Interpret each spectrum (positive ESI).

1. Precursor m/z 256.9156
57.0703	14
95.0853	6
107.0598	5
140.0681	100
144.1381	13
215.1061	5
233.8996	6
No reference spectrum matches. Formula: undetermined. Eluted at 10.7 min.

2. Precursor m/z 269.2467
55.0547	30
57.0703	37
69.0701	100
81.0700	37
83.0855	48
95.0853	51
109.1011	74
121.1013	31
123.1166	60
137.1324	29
Ion C17H33O2+, likely [M+H]+ of C17H32O2; structure open. Estimated probability 0.84. Eluted at 10.7 min.
Structure candidates for C17H32O2 [M+H]+, most likely first: 16% CC(O)CC1C(C)(O)CCC2C(C)(C)CCCC21C; 84% something else
Peaks: 137.1324: C10H17+; 123.1166: C9H15+; 121.1013: C9H13+; 109.1011: C8H13+; 95.0853: C7H11+; 83.0855: C6H11+; 81.0700: C6H9+; 69.0701: C5H9+; 57.0703: C4H9+; 55.0547: C4H7+

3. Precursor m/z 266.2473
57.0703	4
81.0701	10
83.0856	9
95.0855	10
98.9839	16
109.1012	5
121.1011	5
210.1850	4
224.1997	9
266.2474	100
Best ion formula, uncertain: C17H32NO+. This scan alone may not settle the call. Estimated probability 0.78. Eluted at 10.7 min.
Peaks: 266.2474: C17H32NO+ precursor; 210.1850: C13H24NO+; 121.1011: C9H13+; 109.1012: C8H13+; 95.0855: C7H11+; 83.0856: C6H11+; 81.0701: C6H9+; 57.0703: C4H9+

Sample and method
Mass spectrometer: Q Exactive
Method: C18 RP-UHPLC positive, Q Exactive
Run type: blank
Study: cheese cultures - Jan 2018
